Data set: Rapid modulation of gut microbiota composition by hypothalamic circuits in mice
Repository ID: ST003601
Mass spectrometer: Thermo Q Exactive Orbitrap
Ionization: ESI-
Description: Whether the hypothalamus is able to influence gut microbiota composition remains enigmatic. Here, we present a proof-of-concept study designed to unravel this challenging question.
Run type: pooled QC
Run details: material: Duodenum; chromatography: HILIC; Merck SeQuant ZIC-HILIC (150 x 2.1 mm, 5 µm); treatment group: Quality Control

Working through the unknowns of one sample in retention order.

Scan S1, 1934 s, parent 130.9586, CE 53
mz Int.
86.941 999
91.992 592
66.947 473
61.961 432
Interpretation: Reads as inorganic or metal-containing ion. The spectrum may be mixed.

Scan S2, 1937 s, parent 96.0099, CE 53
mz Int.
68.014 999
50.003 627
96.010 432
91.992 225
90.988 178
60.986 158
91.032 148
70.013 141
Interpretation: Neutral losses: CO to 68.014, CH2O2 to 50.003. No formula scored well. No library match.

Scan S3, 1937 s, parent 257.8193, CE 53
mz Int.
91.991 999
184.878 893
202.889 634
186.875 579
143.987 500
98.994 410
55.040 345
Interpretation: Reads as inorganic or metal-containing ion. A better scan would help confirm this.
